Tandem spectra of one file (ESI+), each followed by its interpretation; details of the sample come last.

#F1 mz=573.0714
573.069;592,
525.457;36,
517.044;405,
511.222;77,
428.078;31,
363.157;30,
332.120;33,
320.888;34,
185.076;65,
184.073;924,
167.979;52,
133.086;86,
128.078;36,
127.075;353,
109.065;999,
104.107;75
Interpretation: Fragments with one fitting formula: 133.086 C6H13O3+, 109.065 C7H9O+, 104.107 C5H14NO+. Observed at 1041 s.

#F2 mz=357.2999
339.273;74,
316.858;141,
310.165;43,
296.294;124,
287.008;226,
278.333;37,
267.967;53,
237.126;78,
235.807;45,
218.867;39,
171.845;41,
163.062;36,
152.147;35,
146.143;40,
141.999;32,
135.117;38,
117.070;270 = C9H9+,
115.039;999 = C5H7O3+,
112.900;44,
111.980;37,
105.033;60 = C7H5O+,
100.982;36,
91.054;92 = C7H7+
Interpretation: Tentative composition C21H41O4+. (p = 0.74). Observed at 1114 s.

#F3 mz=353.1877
353.187;999 = C19H30O4P+ precursor,
335.294;12,
323.177;42 = C18H28O3P+ loss of CH2O,
297.125;71 = C15H22O4P+ loss of C4H8,
282.160;38,
270.243;22,
267.115;27 = C14H20O3P+ loss of C5H10O,
241.194;15,
227.083;16,
223.052;23 = C11H12O3P+,
215.143;12,
215.083;130 = C10H16O3P+,
211.051;291 = C10H12O3P+,
193.040;17,
165.031;78 = C5H10O4P+,
161.132;14,
159.079;27 = C11H11O+,
159.020;510 = C6H8O3P+,
147.117;246 = C11H15+,
147.080;125 = C10H11O+,
147.020;18,
135.021;12,
130.086;13,
123.117;11,
116.968;20,
109.101;27 = C8H13+,
105.034;11,
97.101;13,
95.086;22 = C7H11+,
91.055;17
Interpretation: Tentative composition C19H30O4P+. (p = 0.52). Observed at 1125 s.
Structure candidates for C19H29O4P [M+H]+, most likely first: CC(C)(C)c1ccc(OP2OCC3(COC3)CO2)c(C(C)(C)C)c1 (in silico) 17%; other 83%

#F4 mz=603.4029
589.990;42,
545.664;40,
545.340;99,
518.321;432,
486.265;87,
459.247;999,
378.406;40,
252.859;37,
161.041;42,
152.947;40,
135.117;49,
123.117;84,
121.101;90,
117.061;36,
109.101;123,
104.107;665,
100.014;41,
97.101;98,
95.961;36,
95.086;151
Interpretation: Fragments with one fitting formula: 123.117 C9H15+, 121.101 C9H13+, 109.101 C8H13+, 104.107 C5H14NO+, 97.101 C7H13+, 95.086 C7H11+. Observed at 1049 s.

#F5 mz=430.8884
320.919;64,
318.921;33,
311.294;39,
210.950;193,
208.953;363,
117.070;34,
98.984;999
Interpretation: Likely inorganic or metal-containing ion. (p = 0.80). Observed at 1029 s.

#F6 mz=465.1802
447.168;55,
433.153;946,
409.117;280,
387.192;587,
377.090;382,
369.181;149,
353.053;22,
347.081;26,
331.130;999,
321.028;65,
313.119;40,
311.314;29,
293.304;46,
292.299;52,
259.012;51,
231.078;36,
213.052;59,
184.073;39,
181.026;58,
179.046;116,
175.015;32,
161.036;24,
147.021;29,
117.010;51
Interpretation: Losses from the precursor: CH4O to 433.153, C4H8 to 409.117. Tentative formulas, best first: C20H35O8P2+ (94% of fragment height). Top candidate: [M+H]+ of C20H34O8P2. Under C20H35O8P2+: main product ions: 447.168 C20H33O7P2+, 433.153 C19H31O7P2+, 409.117 C16H27O8P2+, 377.090 C15H23O7P2+, 369.181 C19H30O5P+, 321.028 C11H15O7P2+, 259.012 C6H13O7P2+, 181.026 C5H10O5P+, 179.046 C6H12O4P+. Observed at 1096 s.

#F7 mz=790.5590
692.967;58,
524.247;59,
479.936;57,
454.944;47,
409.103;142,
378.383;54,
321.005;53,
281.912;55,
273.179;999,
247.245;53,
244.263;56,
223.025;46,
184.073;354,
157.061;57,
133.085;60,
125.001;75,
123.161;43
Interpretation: Tentative composition C42H81NO10P+. Much of the strong signal is not assigned to this ion. Observed at 1139 s.

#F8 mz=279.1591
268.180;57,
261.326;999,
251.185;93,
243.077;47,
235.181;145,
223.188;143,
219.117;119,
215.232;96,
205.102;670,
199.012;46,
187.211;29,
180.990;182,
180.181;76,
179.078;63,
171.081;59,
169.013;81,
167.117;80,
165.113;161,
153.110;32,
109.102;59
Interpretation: The ion is C16H23O4+. A better scan would help confirm this. Observed at 1061 s.

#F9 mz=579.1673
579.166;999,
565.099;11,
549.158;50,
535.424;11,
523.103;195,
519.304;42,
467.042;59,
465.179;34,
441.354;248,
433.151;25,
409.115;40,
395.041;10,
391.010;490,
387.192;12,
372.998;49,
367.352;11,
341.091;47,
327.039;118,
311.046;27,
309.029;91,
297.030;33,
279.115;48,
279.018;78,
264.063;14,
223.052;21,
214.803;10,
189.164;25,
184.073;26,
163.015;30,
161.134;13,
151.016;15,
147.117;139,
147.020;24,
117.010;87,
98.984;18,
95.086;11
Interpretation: Losses from the precursor: C4H8 to 523.103. Fragments with one fitting formula: 147.117 C11H15+. Observed at 1100 s.

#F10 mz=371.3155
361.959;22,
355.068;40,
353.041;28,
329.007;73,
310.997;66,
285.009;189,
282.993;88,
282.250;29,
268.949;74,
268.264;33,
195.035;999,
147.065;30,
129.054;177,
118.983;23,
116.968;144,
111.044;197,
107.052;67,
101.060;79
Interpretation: Tentative composition C22H43O4+. Observed at 1058 s.

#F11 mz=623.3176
623.314;897 = C27H53NaO12P+ precursor,
605.305;99 = C27H51NaO11P+ loss of H2O,
461.263;301 = C21H43NaO7P+,
443.252;824 = C21H41NaO6P+,
381.297;89 = C21H42NaO4+,
357.056;102 = C9H19NaO11P+,
341.304;813 = C21H41O3+,
283.018;999 = C6H13NaO9P+,
265.008;442 = C6H11NaO8P+,
203.052;157 = C6H12NaO6+,
184.073;39,
176.992;133 = C3H7NaO5P+,
104.107;94
Interpretation: Tentatively the lipid LPI 18:0 (C27H53O12P, [M+Na]+). (p = 0.53). Observed at 1055 s.

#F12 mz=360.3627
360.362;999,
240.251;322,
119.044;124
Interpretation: Tentative composition C25H46N+. Observed at 1149 s.

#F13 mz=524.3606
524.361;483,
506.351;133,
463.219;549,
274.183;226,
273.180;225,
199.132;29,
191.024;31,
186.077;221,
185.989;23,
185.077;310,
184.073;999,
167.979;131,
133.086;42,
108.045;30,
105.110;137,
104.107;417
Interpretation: Losses from the precursor: H2O to 506.351. Fragments with one fitting formula: 104.107 C5H14NO+. Observed at 1117 s.

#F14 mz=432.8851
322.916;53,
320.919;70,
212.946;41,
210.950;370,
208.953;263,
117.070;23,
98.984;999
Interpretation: Likely inorganic or metal-containing ion. (p = 0.80). Observed at 1056 s.

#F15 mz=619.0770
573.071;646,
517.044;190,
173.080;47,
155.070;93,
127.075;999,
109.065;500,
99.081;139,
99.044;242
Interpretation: Losses from the precursor: CH2O2 to 573.071. Tentative formulas, best first: C23H23O20+ (100% of fragment height); C23H28BrN2O13+ (100% of fragment height). Top candidate: [M+H]+ of C23H22O20. Under C23H23O20+: peaks explained: 573.071 C22H21O18+, 517.044 C19H17O17+, 173.080 C8H13O4+, 155.070 C8H11O3+, 127.075 C7H11O2+, 109.065 C7H9O+, 99.081 C6H11O+, 99.044 C5H7O2+. Observed at 1011 s.

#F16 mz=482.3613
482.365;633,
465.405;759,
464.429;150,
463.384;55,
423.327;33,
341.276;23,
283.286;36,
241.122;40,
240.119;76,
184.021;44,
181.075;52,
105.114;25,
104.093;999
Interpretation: The ion is C24H53NO6P+. A better scan would help confirm this. Observed at 1173 s.

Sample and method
Organism: Homo sapiens
Acquired on: LTQ Orbitrap Velos
Run details: extract: MPLEx chloroform/methanol, organic phase (lipids); time: 12 h; strain: Calu-3; method: lipidomics LC-MS/MS, positive mode, C18 column, LTQ Orbitrap Velos; treatment: mock infection; material: cultured lung cells, lipid extract
Project: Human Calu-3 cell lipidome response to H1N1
Keywords: omics, lipidomics, H7N9
